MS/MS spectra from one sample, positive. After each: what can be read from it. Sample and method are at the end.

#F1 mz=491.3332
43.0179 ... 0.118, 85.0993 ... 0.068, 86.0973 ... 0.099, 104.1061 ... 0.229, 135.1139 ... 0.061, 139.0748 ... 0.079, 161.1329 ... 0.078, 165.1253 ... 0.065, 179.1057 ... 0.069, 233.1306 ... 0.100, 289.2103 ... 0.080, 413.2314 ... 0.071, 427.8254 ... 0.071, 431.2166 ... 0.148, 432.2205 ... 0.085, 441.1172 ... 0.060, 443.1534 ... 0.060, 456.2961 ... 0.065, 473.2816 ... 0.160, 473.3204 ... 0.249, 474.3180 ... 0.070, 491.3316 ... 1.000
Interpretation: Precursor loses H2O to 473.3204, H2O + NH3 to 456.2961. Fragments with one fitting formula: 161.1329 C12H17+, 104.1061 C5H14NO+, 86.0973 C5H12N+, 43.0179 C2H3O+. No formula scored well. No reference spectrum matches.

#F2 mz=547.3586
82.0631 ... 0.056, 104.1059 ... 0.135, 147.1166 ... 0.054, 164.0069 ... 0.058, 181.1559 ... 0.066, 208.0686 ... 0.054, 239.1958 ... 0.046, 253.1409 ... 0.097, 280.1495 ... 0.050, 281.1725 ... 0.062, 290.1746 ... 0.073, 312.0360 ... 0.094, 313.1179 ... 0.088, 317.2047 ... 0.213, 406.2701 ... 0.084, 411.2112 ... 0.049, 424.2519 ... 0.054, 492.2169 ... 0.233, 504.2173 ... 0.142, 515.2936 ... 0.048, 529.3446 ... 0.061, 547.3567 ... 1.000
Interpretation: Precursor loses H2O to 529.3446. Fragments with one fitting formula: 147.1166 C11H15+, 104.1059 C5H14NO+. No formula scored well. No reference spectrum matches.

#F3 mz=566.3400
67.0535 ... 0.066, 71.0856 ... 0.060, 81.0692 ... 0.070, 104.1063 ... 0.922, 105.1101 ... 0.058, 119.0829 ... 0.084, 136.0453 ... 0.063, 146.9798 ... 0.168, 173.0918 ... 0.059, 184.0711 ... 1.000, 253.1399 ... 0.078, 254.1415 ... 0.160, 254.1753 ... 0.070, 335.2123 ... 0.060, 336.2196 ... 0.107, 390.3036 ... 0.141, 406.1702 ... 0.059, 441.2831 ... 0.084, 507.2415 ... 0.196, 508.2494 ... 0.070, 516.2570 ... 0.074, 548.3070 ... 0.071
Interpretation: Fragments with one fitting formula: 104.1063 C5H14NO+, 71.0856 C5H11+. No formula scored well. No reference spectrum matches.

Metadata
Organism: Homo sapiens
Instrument: 6545 Q-TOF LC/MS
Study: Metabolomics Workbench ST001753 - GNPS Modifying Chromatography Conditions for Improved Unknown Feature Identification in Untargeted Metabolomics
Keywords: GNPS
